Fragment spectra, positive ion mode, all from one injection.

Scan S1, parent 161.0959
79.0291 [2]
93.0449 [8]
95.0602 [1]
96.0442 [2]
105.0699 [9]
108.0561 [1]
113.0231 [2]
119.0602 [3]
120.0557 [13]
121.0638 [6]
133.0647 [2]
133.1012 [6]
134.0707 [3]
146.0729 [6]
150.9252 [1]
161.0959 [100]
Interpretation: Best ion formula, uncertain: C11H13O+. RT 0.1 min.

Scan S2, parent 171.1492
79.0547 [2]
81.0700 [3]
83.0857 [25] C6H11+
85.0650 [3] C5H9O+
89.0710 [65] C3H9N2O+
93.0699 [4] C7H9+
97.0650 [4] C6H9O+
97.1013 [22] C7H13+
111.0443 [4]
111.1170 [3] C8H15+
116.8497 [3]
135.1163 [4]
171.1494 [100] precursor
Interpretation: Likely formula C9H18N2O ([M+H]+, ion C9H19N2O+). RT 0.5 min.
Possible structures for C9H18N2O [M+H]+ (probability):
  3-Cyclohexyl-1,1-dimethylurea, CN(C)C(=O)NC1CCCCC1 (0.12)
  1-Cyclohexyl-3-ethylurea, CCNC(=O)NC1CCCCC1 (0.05)
  something else (0.83)

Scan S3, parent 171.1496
83.0857 [36] C6H11+
87.0595 [3]
89.0711 [60] C3H9N2O+
95.0856 [5] C7H11+
97.0651 [6] C6H9O+
97.1013 [22] C7H13+
98.1149 [3]
111.1170 [5] C8H15+
112.9055 [3]
125.0961 [5] C8H13O+
135.1168 [7]
143.0851 [5]
171.1495 [100] precursor
Interpretation: Likely formula C9H18N2O ([M+H]+, ion C9H19N2O+). RT 0.1 min.
Possible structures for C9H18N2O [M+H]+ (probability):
  3-Cyclohexyl-1,1-dimethylurea, CN(C)C(=O)NC1CCCCC1 (0.24)
  1-Cyclohexyl-3-ethylurea, CCNC(=O)NC1CCCCC1 (0.05)
  something else (0.71)

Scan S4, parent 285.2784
75.0435 [5] C3H7O2+
79.8927 [4]
81.0701 [10] C6H9+
83.0856 [21] C6H11+
85.1013 [53] C6H13+
87.0020 [5]
89.0599 [58]
95.0858 [16] C7H11+
97.0651 [5] C6H9O+
97.1014 [21] C7H13+
103.0754 [47] C5H11O2+
107.0858 [5] C8H11+
109.1012 [8] C8H13+
117.0908 [18] C6H13O2+
121.1008 [5] C9H13+
123.1167 [6] C9H15+
125.0964 [6] C8H13O+
135.1169 [8] C10H15+
145.1219 [8] C8H17O2+
149.1325 [9] C11H17+
265.9856 [5]
285.2782 [100] precursor
Interpretation: [M+H]+ of C18H36O2; a weak lead is stearic acid, CCCCCCCCCCCCCCCCCC(=O)O or something close to it. Class: Fatty Acyls. RT 0.0 min.
Possible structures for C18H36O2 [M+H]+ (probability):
  stearic acid, CCCCCCCCCCCCCCCCCC(=O)O (0.54)
  7,15-dimethylhexadecanoic acid, CC(C)CCCCCCCC(C)CCCCCC(=O)O (0.03)
  10,15-dimethylhexadecanoic acid, CC(C)CCCCC(C)CCCCCCCCC(=O)O (0.03)
  something else (0.40)

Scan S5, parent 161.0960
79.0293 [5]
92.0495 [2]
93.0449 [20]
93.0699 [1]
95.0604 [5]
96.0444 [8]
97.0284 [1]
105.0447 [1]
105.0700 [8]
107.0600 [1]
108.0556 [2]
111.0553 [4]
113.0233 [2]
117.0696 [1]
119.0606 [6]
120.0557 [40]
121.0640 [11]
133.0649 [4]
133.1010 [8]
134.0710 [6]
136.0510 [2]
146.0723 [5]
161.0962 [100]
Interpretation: Best ion formula, uncertain: C11H13O+. RT 0.2 min.

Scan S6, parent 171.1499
83.0858 [30] C6H11+
89.0711 [65] C3H9N2O+
93.0700 [7] C7H9+
95.0857 [3] C7H11+
97.0646 [5] C6H9O+
97.1013 [22] C7H13+
107.0857 [5] C8H11+
111.0804 [5] C7H11O+
111.1168 [3] C8H15+
125.0960 [4] C8H13O+
153.0909 [6]
171.1494 [100] precursor
Interpretation: Likely formula C9H18N2O ([M+H]+, ion C9H19N2O+). RT 0.3 min.
Possible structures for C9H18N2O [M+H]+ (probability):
  3-Cyclohexyl-1,1-dimethylurea, CN(C)C(=O)NC1CCCCC1 (0.25)
  1-Cyclohexyl-3-ethylurea, CCNC(=O)NC1CCCCC1 (0.05)
  something else (0.70)

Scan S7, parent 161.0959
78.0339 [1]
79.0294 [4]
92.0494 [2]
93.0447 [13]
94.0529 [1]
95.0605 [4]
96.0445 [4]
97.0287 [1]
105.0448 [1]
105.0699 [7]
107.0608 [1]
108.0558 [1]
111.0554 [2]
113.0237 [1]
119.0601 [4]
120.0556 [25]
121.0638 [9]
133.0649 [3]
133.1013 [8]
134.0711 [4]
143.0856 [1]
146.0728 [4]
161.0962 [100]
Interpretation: Best ion formula, uncertain: C11H13O+. RT 0.3 min.

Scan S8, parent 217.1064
83.0492 [8] C5H7O+
111.0443 [69] C6H7O2+
129.0544 [26] C6H9O3+
129.0698 [30]
133.1029 [10]
137.1681 [6]
155.0706 [91] C8H11O3+
173.0808 [100] C8H13O4+
175.1118 [25]
217.1070 [69] precursor
Interpretation: Likely formula C10H16O5 ([M+H]+, ion C10H17O5+). RT 0.4 min.
Possible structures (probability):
  Lactone G (AA-DEG), O=C1CCCCC(=O)OCCOCCO1 as [M+H]+ (0.30)
  bis(2-hydroxyethyl) hexanedioate, O=C(CCCCC(=O)OCCO)OCCO as [M+H-H2O]+ (0.10)
  6-[2-(2-hydroxyethoxy)ethoxy]-6-oxohexanoic acid, O=C(O)CCCCC(=O)OCCOCCO as [M+H-H2O]+ (0.09)
  something else (0.51)

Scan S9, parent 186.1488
84.0446 [26] C4H6NO+
84.0808 [18] C5H10N+
84.9599 [31]
85.9630 [6]
86.0602 [5] C4H8NO+
86.0966 [21] C5H12N+
87.1001 [5]
98.0602 [19] C5H8NO+
100.0764 [5] C5H10NO+
102.9705 [5]
111.8393 [4]
112.0759 [9] C6H10NO+
114.0550 [27] C5H8NO2+
122.0358 [5]
126.0550 [48]
126.0913 [25] C7H12NO+
126.1279 [31] C8H16N+
130.0860 [9] C6H12NO2+
138.0546 [6]
140.0705 [31]
140.1435 [53] C9H18N+
141.1022 [8]
144.0660 [18]
168.0650 [7]
168.1022 [56]
168.1384 [40] C10H18NO+
186.1486 [100] precursor
Interpretation: Likely formula C10H19NO2 ([M+H]+, ion C10H20NO2+). RT 0.7 min.

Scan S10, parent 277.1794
131.0862 [5] C10H11+
159.0812 [5] C11H11O+
159.1167 [7] C12H15+
161.0962 [6] C11H13O+
165.0542 [11] C9H9O3+
175.1121 [4] C12H15O+
177.0901 [7] C11H13O2+
179.1083 [11]
183.1173 [13] C14H15+
201.1267 [5] C14H17O+
203.1059 [5] C13H15O2+
221.1175 [36] C13H17O3+
235.1691 [83] C15H23O2+
277.1799 [100] precursor
Interpretation: Likely formula C17H24O3 ([M+H]+, ion C17H25O3+). RT 0.3 min.
Possible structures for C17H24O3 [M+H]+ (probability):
  (2,6-ditert-butyl-4-formylphenyl) acetate, CC(=O)Oc1c(C(C)(C)C)cc(C=O)cc1C(C)(C)C (0.08)
  1-(3,5-ditert-butyl-4-hydroxyphenyl)propane-1,2-dione, CC(=O)C(=O)c1cc(C(C)(C)C)c(O)c(C(C)(C)C)c1 (0.06)
  something else (0.86)

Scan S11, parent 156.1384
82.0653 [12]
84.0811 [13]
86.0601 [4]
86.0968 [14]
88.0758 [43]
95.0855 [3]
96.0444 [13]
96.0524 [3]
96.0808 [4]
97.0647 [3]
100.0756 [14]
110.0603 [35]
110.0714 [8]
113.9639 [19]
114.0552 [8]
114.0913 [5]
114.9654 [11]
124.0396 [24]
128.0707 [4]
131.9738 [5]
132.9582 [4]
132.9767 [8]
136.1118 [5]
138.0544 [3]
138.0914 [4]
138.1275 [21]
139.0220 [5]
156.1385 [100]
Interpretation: Likely formula C9H17NO ([M+H]+, ion C9H18NO+). RT 0.7 min.

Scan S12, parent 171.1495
79.9082 [3]
83.0490 [3] C5H7O+
83.0857 [33] C6H11+
89.0710 [61] C3H9N2O+
93.0700 [4] C7H9+
97.1012 [20] C7H13+
107.0856 [6] C8H11+
135.1169 [7]
143.0862 [3]
171.1496 [100] precursor
Interpretation: Likely formula C9H18N2O ([M+H]+, ion C9H19N2O+). RT 0.4 min.
Possible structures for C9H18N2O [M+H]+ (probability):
  3-Cyclohexyl-1,1-dimethylurea, CN(C)C(=O)NC1CCCCC1 (0.24)
  1-Cyclohexyl-3-ethylurea, CCNC(=O)NC1CCCCC1 (0.05)
  something else (0.71)

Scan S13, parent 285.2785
81.0648 [5]
81.0701 [30] C6H9+
83.0857 [24] C6H11+
85.1013 [58] C6H13+
89.0598 [51]
93.0699 [8] C7H9+
95.0856 [22] C7H11+
97.0650 [8] C6H9O+
97.1016 [22] C7H13+
103.0752 [52] C5H11O2+
109.1017 [6] C8H13+
111.0804 [6] C7H11O+
117.0909 [13] C6H13O2+
121.1013 [11] C9H13+
135.1173 [10] C10H15+
139.1125 [7] C9H15O+
145.1218 [5] C8H17O2+
149.1327 [8] C11H17+
153.1261 [6]
187.1692 [9] C11H23O2+
225.0431 [11]
285.2790 [100] precursor
Interpretation: [M+H]+ of C18H36O2; a weak lead is stearic acid, CCCCCCCCCCCCCCCCCC(=O)O or something close to it. RT 0.2 min.
Possible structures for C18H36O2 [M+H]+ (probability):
  stearic acid, CCCCCCCCCCCCCCCCCC(=O)O (0.54)
  7,15-dimethylhexadecanoic acid, CC(C)CCCCCCCC(C)CCCCCC(=O)O (0.03)
  10,15-dimethylhexadecanoic acid, CC(C)CCCCC(C)CCCCCCCCC(=O)O (0.03)
  something else (0.40)

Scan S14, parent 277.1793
97.8674 [5]
125.8628 [6]
159.0806 [7] C11H11O+
165.0547 [10] C9H9O3+
179.1075 [7] C11H15O2+
183.1172 [10] C14H15+
221.1171 [49] C13H17O3+
235.1695 [86] C15H23O2+
277.1793 [100] precursor
Interpretation: Likely formula C17H24O3 ([M+H]+, ion C17H25O3+). RT 0.1 min.
Possible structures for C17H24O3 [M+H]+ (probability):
  (2,6-ditert-butyl-4-formylphenyl) acetate, CC(=O)Oc1c(C(C)(C)C)cc(C=O)cc1C(C)(C)C (0.08)
  1-(3,5-ditert-butyl-4-hydroxyphenyl)propane-1,2-dione, CC(=O)C(=O)c1cc(C(C)(C)C)c(O)c(C(C)(C)C)c1 (0.06)
  something else (0.86)

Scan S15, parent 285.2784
75.0444 [6] C3H7O2+
81.0700 [22] C6H9+
83.0496 [5] C5H7O+
83.0857 [34] C6H11+
85.1014 [62] C6H13+
89.0598 [64]
93.0699 [6] C7H9+
95.0856 [27] C7H11+
97.0648 [12] C6H9O+
97.1012 [11] C7H13+
103.0755 [67] C5H11O2+
109.1009 [6] C8H13+
111.0805 [7] C7H11O+
111.1168 [6] C8H15+
117.0910 [11] C6H13O2+
121.1009 [8] C9H13+
123.1166 [8] C9H15+
135.1170 [10] C10H15+
149.1323 [9] C11H17+
159.1382 [9] C9H19O2+
163.1488 [7]
173.1542 [7] C10H21O2+
187.1697 [5] C11H23O2+
225.0435 [7]
267.1323 [5]
285.2793 [100] precursor
Interpretation: [M+H]+ of C18H36O2; a weak lead is stearic acid, CCCCCCCCCCCCCCCCCC(=O)O or something close to it. Class: Fatty Acyls. RT 0.3 min.
Possible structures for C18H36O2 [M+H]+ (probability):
  stearic acid, CCCCCCCCCCCCCCCCCC(=O)O (0.54)
  7,15-dimethylhexadecanoic acid, CC(C)CCCCCCCC(C)CCCCCC(=O)O (0.03)
  10,15-dimethylhexadecanoic acid, CC(C)CCCCC(C)CCCCCCCCC(=O)O (0.03)
  something else (0.40)

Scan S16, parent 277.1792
147.0799 [3] C10H11O+
159.0809 [4] C11H11O+
159.1170 [5] C12H15+
165.0540 [4] C9H9O3+
170.1074 [3]
177.0912 [3] C11H13O2+
183.1174 [5] C14H15+
217.1598 [3] C15H21O+
221.1176 [33] C13H17O3+
235.1691 [42] C15H23O2+
277.1792 [100] precursor
Interpretation: Likely formula C17H24O3 ([M+H]+, ion C17H25O3+). RT 0.2 min.
Possible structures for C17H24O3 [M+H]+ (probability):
  (2,6-ditert-butyl-4-formylphenyl) acetate, CC(=O)Oc1c(C(C)(C)C)cc(C=O)cc1C(C)(C)C (0.08)
  1-(3,5-ditert-butyl-4-hydroxyphenyl)propane-1,2-dione, CC(=O)C(=O)c1cc(C(C)(C)C)c(O)c(C(C)(C)C)c1 (0.06)
  something else (0.86)

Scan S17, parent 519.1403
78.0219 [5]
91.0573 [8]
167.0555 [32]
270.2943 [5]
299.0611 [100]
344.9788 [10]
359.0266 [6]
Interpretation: Reads as siloxane background ion. RT 0.2 min.

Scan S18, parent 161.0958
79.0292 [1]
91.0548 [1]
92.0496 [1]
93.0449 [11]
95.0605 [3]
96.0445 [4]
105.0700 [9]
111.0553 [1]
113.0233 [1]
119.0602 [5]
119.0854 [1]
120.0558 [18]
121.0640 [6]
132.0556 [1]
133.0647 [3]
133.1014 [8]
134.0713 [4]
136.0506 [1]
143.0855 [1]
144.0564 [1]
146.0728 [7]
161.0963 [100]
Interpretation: Best ion formula, uncertain: C11H13O+. RT 0.4 min.

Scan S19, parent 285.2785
75.0445 [4] C3H7O2+
81.0701 [10] C6H9+
83.0858 [30] C6H11+
85.1013 [57] C6H13+
87.0445 [5] C4H7O2+
89.0599 [64]
95.0855 [28] C7H11+
97.1013 [29] C7H13+
101.0601 [6] C5H9O2+
103.0754 [52] C5H11O2+
107.0857 [8] C8H11+
109.1012 [11] C8H13+
117.0910 [12] C6H13O2+
121.1014 [5] C9H13+
125.0964 [6] C8H13O+
131.1071 [6] C7H15O2+
135.1169 [9] C10H15+
139.1114 [6] C9H15O+
143.0681 [5]
149.1335 [7] C11H17+
153.1274 [5] C10H17O+
159.1387 [7] C9H19O2+
173.1539 [6] C10H21O2+
201.1855 [6] C12H25O2+
221.9236 [5]
225.0435 [6]
285.2789 [100] precursor
Interpretation: [M+H]+ of C18H36O2; a weak lead is stearic acid, CCCCCCCCCCCCCCCCCC(=O)O or something close to it. Class: Fatty Acyls. RT 0.1 min.
Possible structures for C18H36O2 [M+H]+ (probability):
  stearic acid, CCCCCCCCCCCCCCCCCC(=O)O (0.53)
  7,15-dimethylhexadecanoic acid, CC(C)CCCCCCCC(C)CCCCCC(=O)O (0.03)
  10,15-dimethylhexadecanoic acid, CC(C)CCCCC(C)CCCCCCCCC(=O)O (0.03)
  something else (0.41)

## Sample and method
Sample origin: Amycolatopsis
Instrument: Q-Exactive
Study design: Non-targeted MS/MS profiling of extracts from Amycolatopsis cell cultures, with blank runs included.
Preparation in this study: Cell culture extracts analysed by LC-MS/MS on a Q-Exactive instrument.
Method: Q-Exactive LC-MS/MS
Material: cell culture extract
Data set: Amycolatopsis Extracts
